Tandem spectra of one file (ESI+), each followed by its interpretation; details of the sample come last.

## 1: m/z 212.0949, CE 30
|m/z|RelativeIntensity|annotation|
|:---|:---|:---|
|70.0659|17|C4H8N+|
|72.0815|15|C4H10N+|
|84.0813|19|C5H10N+|
|90.0918|46|C4H12NO+|
|95.0495|9|C6H7O+|
|102.0553|15|C4H8NO2+|
|110.0602|29|C6H8NO+|
|110.0714|11||
|123.0111|25|C3H7O3S+ (loss of C4H11NO)|
|141.0003|64||
|147.0939|11||
|158.0269|40||
|165.1046|13||
|167.1177|23||
|168.0690|11|C5H14NO3S+ (loss of C2H4O)|
|168.1133|8||
|195.0762|9||
|212.0947|999|C7H18NO4S+ (precursor)|
Annotation: Ion C7H18NO4S+, likely [M+H]+ of C7H17NO4S; structure open. Class: Organic sulfonic acids and derivatives. (p = 0.75). Eluted at 449 s.
Chance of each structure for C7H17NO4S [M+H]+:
C[N+](C)(CCO)CCCS(=O)(=O)[O-]: 51%
none of these: 49%

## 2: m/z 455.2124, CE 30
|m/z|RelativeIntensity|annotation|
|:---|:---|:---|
|70.0659|501|C4H8N+|
|72.0815|269|C4H10N+|
|84.0449|252|C4H6NO+|
|102.0553|999|C4H8NO2+|
|118.0864|330|C5H12NO2+|
|156.0767|57|C6H10N3O2+|
|165.0545|81|C9H9O3+|
|181.0970|752|C9H13N2O2+|
|182.0811|80|C9H12NO3+|
|182.1004|62||
|183.1127|769|C9H15N2O2+|
|184.1161|78||
|209.0919|518|C10H13N2O3+|
|210.0954|63||
|211.1074|82|C10H15N2O3+|
|229.1181|751|C10H17N2O4+|
|230.1217|86||
|338.1340|169|C15H20N3O6+|
Annotation: Ion C20H31N4O8+, likely [M+H]+ of C20H30N4O8; structure open. Class: Polypeptides. (p = 0.86). Eluted at 450 s.
Chance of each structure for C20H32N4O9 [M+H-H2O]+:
CC(C)C(NC(=O)C(CCC(=O)O)NC(=O)C1CCCN1C(=O)C(N)CCC(=O)O)C(=O)O (in silico): 10%
none of these: 90%

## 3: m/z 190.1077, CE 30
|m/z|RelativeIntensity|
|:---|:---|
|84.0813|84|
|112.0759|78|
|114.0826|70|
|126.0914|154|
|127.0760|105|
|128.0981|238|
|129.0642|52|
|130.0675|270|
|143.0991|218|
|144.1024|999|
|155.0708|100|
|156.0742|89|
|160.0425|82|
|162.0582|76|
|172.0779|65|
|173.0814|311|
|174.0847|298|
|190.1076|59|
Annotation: Neutral losses: NH3 to 173.0814, CH2O2 to 144.1024, CH2O2 + H2O to 126.0914. Low-mass fragments fit 144.1024 C7H14NO2+, 127.0760 C7H11O2+, 112.0759 C6H10NO+, 84.0813 C5H10N+. No formula scored well. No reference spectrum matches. Eluted at 450 s.

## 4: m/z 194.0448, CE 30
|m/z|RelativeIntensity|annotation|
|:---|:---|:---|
|72.0815|406||
|100.0760|93||
|102.0553|40||
|123.0111|137||
|128.0708|31||
|129.1013|44||
|130.1048|71||
|131.1082|48||
|132.1114|67||
|133.0873|51||
|146.0811|192||
|148.0391|999|C8H6NO2+ (loss of CH2O2)|
|149.0424|88||
|149.0708|40||
|150.0548|94|C8H8NO2+ (loss of CO2)|
|192.0867|56||
|192.1575|45||
|194.0447|670|C9H8NO4+ (precursor)|
Annotation: Likely Dopachrome, O=C1C=C2CC(C(=O)O)NC2=CC1=O (C9H7NO4, [M+H]+). (p = 0.70) The spectrum may be mixed. Eluted at 451 s.
Chance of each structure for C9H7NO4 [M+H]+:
Dopachrome, O=C1C=C2CC(C(=O)O)NC2=CC1=O: 70%
none of these: 30%

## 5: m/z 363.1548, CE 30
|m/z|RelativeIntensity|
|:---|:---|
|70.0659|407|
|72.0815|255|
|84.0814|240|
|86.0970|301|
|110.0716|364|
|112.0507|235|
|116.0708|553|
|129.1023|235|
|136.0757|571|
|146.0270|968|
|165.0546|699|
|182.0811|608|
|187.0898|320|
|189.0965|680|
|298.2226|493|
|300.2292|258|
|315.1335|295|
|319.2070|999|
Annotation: Composition C18H23N2O6+; not identified further. Another ion of the same compound would help confirm this. Eluted at 453 s.

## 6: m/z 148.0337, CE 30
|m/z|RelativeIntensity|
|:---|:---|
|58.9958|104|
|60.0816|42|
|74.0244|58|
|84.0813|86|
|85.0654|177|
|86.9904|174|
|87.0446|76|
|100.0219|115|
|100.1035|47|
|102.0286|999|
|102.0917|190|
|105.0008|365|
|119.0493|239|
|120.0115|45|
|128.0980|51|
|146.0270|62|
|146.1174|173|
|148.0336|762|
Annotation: Neutral losses: CH2O2 to 102.0286. No formula scored well. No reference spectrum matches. Eluted at 453 s.

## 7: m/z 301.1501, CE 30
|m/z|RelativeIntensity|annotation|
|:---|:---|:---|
|70.0659|573|C4H8N+|
|84.0813|230|C5H10N+|
|115.0868|182|C5H11N2O+|
|116.0708|189|C5H10NO2+|
|129.1023|359|C6H13N2O+|
|144.0654|135|C6H10NO3+|
|147.1127|215|C6H15N2O2+|
|158.0923|215|C6H12N3O2+|
|169.0970|410|C8H13N2O2+|
|178.0441|174||
|179.0475|553||
|186.1236|233|C8H16N3O2+|
|203.1137|450|C7H15N4O3+ (loss of C5H6O2)|
|212.1033|286|C9H14N3O3+ (loss of C3H7NO2)|
|230.1132|183|C9H16N3O4+ (loss of C3H5NO)|
|260.1966|214||
|283.1401|173|C12H19N4O4+ (loss of H2O)|
|301.1511|999|C12H21N4O5+ (precursor)|
Annotation: Tentative composition C12H21N4O5+. (p = 0.89). Eluted at 454 s.
Chance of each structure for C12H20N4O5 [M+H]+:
Ala-Pro-Asn, CC(N)C(=O)N1CCCC1C(=O)NC(CC(N)=O)C(=O)O: 14%
none of these: 86%

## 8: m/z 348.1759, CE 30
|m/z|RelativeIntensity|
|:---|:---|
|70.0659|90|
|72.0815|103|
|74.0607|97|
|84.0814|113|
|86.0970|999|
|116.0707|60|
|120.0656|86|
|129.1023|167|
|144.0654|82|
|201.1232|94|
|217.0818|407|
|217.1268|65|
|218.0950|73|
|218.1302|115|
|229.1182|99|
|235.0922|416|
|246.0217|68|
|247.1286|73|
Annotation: Low-mass fragments fit 144.0654 C6H10NO3+, 120.0656 C4H10NO3+, 116.0707 C5H10NO2+, 86.0970 C5H12N+, 84.0814 C5H10N+, 74.0607 C3H8NO+, 72.0815 C4H10N+, 70.0659 C4H8N+. Often a marker: 86.0970 (leucine or isoleucine immonium); isomers are possible. No formula scored well. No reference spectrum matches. Eluted at 454 s.

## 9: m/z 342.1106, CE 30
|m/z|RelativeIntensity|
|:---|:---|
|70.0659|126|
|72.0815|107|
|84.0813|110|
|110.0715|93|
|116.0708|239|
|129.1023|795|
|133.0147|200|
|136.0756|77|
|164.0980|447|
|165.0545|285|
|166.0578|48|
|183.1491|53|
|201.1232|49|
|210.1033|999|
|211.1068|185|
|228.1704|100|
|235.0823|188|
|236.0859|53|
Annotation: Low-mass fragments fit 116.0708 C5H10NO2+, 84.0813 C5H10N+, 72.0815 C4H10N+, 70.0659 C4H8N+. No formula scored well. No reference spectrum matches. Eluted at 455 s.

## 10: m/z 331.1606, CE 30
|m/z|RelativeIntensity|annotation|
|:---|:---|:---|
|70.0659|999|C4H8N+|
|72.0815|83|C4H10N+|
|84.0814|101|C5H10N+|
|116.0708|341|C5H10NO2+|
|130.0863|52|C6H12NO2+|
|145.0191|54||
|145.0607|103|C5H9N2O3+|
|146.0270|52||
|147.0763|58|C5H11N2O3+|
|156.0654|48|C7H10NO3+|
|157.0971|256|C7H13N2O2+|
|185.0919|287|C8H13N2O3+|
|187.1074|82|C8H15N2O3+|
|193.1186|52|C7H17N2O4+|
|209.9711|84||
|231.0973|81|C9H15N2O5+|
|234.1082|136|C8H16N3O5+ (loss of C5H7NO)|
|331.1612|105|C13H23N4O6+ (precursor)|
Annotation: Ion C13H23N4O6+, likely [M+H]+ of C13H22N4O6; structure open. (p = 0.82). Eluted at 455 s.
Chance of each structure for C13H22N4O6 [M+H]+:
CC(NC(=O)CNC(=O)C(CO)NC(=O)C1CCCN1)C(=O)O (in silico): 13%
none of these: 87%

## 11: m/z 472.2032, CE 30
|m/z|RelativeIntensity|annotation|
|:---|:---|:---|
|70.0659|247|C4H8N+|
|72.0815|167|C4H10N+|
|86.0970|140|C5H12N+|
|102.0553|495|C4H8NO2+|
|129.1023|158|C6H13N2O+|
|130.0499|468|C5H8NO3+|
|133.0608|503|C4H9N2O3+|
|136.0757|318|C8H10NO+|
|142.0498|311|C6H8NO3+|
|147.0763|331|C5H11N2O3+|
|165.0546|403|C9H9O3+|
|182.0811|477|C9H12NO3+|
|194.0846|124|C13H10N2+•|
|211.1076|999|C10H15N2O3+|
|238.0707|552|C11H12NO5+|
|256.0813|142|C11H14NO6+|
|262.1032|141|C9H16N3O6+|
|274.0919|177|C11H16NO7+|
Annotation: Tentative composition C19H30N5O9+. The call may need more than this one scan. (p = 0.59). Eluted at 456 s.

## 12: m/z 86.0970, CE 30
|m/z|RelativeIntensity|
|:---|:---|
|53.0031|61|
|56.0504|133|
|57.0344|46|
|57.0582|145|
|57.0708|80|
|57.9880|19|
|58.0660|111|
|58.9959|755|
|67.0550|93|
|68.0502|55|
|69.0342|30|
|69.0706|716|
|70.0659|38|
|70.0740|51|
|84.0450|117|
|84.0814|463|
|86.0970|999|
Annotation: Ion C5H12N+, likely [M+H]+ of C5H11N; structure open. Eluted at 457 s.

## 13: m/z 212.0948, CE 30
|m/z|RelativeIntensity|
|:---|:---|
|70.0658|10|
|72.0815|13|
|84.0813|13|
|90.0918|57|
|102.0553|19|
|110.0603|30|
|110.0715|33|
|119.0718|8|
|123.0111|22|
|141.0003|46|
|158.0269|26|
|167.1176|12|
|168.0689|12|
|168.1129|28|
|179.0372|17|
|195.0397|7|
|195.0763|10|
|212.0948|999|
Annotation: Ion C7H18NO4S+, likely [M+H]+ of C7H17NO4S; structure open. Eluted at 461 s.

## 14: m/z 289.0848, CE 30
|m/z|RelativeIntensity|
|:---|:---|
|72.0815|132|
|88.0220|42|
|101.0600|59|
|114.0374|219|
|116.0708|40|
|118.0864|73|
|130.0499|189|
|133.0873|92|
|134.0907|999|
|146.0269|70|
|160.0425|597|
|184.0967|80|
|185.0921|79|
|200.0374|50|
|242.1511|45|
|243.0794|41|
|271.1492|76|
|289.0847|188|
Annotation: Neutral losses: C5H7NO3 to 160.0425. Low-mass fragments fit 130.0499 C5H8NO3+, 118.0864 C5H12NO2+, 101.0600 C5H9O2+, 72.0815 C4H10N+. No formula scored well. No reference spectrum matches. Eluted at 463 s.

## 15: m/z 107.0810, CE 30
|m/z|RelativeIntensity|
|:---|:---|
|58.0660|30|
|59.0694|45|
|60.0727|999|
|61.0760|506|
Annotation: Neutral losses: CH2O2 to 61.0760. Low-mass fragments fit 61.0760 C2H9N2+. No formula scored well. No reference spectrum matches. Eluted at 463 s.

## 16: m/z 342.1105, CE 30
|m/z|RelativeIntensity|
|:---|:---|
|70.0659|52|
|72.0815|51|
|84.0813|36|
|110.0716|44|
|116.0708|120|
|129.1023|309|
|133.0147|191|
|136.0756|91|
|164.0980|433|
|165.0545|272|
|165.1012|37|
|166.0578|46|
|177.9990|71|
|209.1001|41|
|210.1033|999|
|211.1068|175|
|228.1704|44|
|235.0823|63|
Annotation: Low-mass fragments fit 116.0708 C5H10NO2+, 72.0815 C4H10N+, 70.0659 C4H8N+. No formula scored well. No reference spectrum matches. Eluted at 467 s.

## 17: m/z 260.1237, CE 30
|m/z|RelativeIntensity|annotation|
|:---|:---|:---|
|70.0659|52|C4H8N+|
|74.0607|45|C3H8NO+|
|84.0813|97|C5H10N+|
|86.0970|119|C5H12N+|
|112.0759|176|C6H10NO+|
|115.0868|34|C5H11N2O+|
|120.0656|39|C4H10NO3+|
|124.0394|35|C6H6NO2+|
|128.0981|350||
|129.1016|30||
|130.0863|296|C6H12NO2+|
|132.0114|199||
|159.0763|26|C6H11N2O3+|
|197.0742|50||
|214.1183|79|C9H16N3O3+ (loss of CH2O2)|
|242.1132|37|C10H16N3O4+ (loss of H2O)|
|243.0795|335||
|260.1237|999|C10H18N3O5+ (precursor)|
Annotation: Ion C10H18N3O5+, likely [M+H]+ of C10H17N3O5; structure open. This scan alone may not settle the call. (p = 0.76). Eluted at 467 s.

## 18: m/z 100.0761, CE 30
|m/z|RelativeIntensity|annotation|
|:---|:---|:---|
|54.0347|11|C3H4N+ (loss of C2H6O)|
|55.0551|96|C4H7+ (loss of CH3NO)|
|56.0504|140|C3H6N+ (loss of C2H4O)|
|58.0571|27||
|58.0660|36|C3H8N+ (loss of C2H2O)|
|58.9958|86||
|59.0500|28|C3H7O+ (loss of C2H3N)|
|67.0424|32||
|70.0658|12|C4H8N+ (loss of CH2O)|
|72.0726|21||
|72.0815|20|C4H10N+ (loss of CO)|
|73.0114|12||
|82.0657|45|C5H8N+ (loss of H2O)|
|83.0497|22|C5H7O+ (loss of NH3)|
|83.0861|11||
|98.0781|22||
|98.0968|36||
|100.0761|999|C5H10NO+ (precursor)|
Annotation: Ion C5H10NO+, likely [M+H]+ of C5H9NO; structure open. (p = 0.74). Eluted at 467 s.
Chance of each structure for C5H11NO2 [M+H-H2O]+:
5-aminopentanoate, NCCCCC(=O)O: 11%
none of these: 89%

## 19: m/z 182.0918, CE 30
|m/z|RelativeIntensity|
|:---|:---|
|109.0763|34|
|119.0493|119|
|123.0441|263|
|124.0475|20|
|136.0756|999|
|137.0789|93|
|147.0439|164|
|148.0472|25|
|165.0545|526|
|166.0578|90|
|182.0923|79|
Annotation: Tentative composition C8H12N3O2+. The spectrum may be mixed. Eluted at 467 s.

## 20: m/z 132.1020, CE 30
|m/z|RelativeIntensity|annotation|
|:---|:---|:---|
|69.0706|32||
|70.0659|71|C4H8N+ (loss of C2H6O2)|
|72.0451|41|C3H6NO+ (loss of C3H8O)|
|73.0403|36||
|74.0243|46|C2H4NO2+ (loss of C4H10)|
|84.0449|38||
|84.0814|30||
|86.0064|148||
|86.0970|999|C5H12N+ (loss of CH2O2)|
|87.0098|462||
|87.1003|55||
|88.0221|23||
|88.0762|162|C4H10NO+ (loss of C2H4O)|
|90.0554|92|C3H8NO2+ (loss of C3H6)|
|115.0504|105||
|132.1019|35|C6H14NO2+ (precursor)|
Annotation: Ion C6H14NO2+, likely [M+H]+ of C6H13NO2; structure open. Class: Carboxylic acids and derivatives. (p = 0.77). Eluted at 468 s.
Chance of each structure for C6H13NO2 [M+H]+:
Isoleucine, CCC(C)C(N)C(=O)O: 8%
Leucine, CC(C)CC(N)C(=O)O: 4%
none of these: 88%

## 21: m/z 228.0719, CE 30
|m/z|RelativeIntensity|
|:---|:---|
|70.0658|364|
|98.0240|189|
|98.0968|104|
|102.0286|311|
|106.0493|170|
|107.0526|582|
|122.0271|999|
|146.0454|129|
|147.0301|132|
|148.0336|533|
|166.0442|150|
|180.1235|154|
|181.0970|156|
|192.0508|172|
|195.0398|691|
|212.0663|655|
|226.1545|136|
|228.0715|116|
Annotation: Neutral losses: 2 H2O to 192.0508. Low-mass fragments fit 106.0493 C3H8NO3+. No formula scored well. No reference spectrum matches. Eluted at 468 s.

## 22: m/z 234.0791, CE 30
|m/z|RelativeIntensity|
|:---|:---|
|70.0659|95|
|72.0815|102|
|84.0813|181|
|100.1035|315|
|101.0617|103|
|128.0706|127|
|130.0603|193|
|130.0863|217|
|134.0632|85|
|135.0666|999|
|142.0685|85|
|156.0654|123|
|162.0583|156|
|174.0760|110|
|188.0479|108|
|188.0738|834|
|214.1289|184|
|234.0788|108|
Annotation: Composition C9H16NO4S+; not identified further. This scan alone may not settle the call. Eluted at 468 s.

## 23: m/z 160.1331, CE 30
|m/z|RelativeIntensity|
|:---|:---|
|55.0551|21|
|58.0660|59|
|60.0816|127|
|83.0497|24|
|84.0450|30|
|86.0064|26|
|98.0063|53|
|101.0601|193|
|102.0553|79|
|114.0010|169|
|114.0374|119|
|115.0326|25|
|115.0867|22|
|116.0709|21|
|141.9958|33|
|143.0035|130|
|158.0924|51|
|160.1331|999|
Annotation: Composition C8H18NO2+; not identified further. Eluted at 469 s.

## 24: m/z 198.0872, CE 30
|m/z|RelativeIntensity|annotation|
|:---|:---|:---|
|70.0659|147|C4H8N+|
|72.0815|144|C4H10N+|
|105.0928|178||
|110.0603|317|C6H8NO+ (loss of C2H4N2O2)|
|110.0715|180|C5H8N3+ (loss of C3H4O3)|
|125.0711|100|C6H9N2O+ (loss of C2H3NO2)|
|134.0908|105||
|135.0667|207||
|150.0550|105||
|150.0856|102||
|152.0818|999|C7H10N3O+ (loss of CH2O2)|
|152.1013|402||
|153.1021|124||
|156.0654|680|C7H10NO3+ (loss of CH2N2)|
|156.0764|286|C6H10N3O2+ (loss of C2H2O)|
|161.0370|107||
|181.0975|137||
|198.0872|758|C8H12N3O3+ (precursor)|
Annotation: Tentatively N-Acetylhistidine, CC(=O)NC(Cc1cnc[nH]1)C(=O)O or a related isomer (C8H11N3O3, [M+H]+). (p = 0.63). Eluted at 470 s.
Chance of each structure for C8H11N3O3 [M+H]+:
N-Acetylhistidine, CC(=O)NC(Cc1cnc[nH]1)C(=O)O: 26%
none of these: 74%

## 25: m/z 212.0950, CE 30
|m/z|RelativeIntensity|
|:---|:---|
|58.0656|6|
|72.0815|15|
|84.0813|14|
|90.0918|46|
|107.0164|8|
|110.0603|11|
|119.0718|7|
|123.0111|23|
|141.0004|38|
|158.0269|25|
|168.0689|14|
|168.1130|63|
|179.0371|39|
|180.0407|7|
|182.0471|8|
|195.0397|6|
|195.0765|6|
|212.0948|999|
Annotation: Tentative composition C7H18NO4S+. Eluted at 472 s.

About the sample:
Source: Mus musculus gut microbiota
Instrument: Thermo Q Exactive Orbitrap
Time: 24 h
Treatment: 13C-inulin
Material: culture medium of fecal microbiota
Method: HILIC positive mode
Dose: 4 g/L
This injection: matrix: Media
Study: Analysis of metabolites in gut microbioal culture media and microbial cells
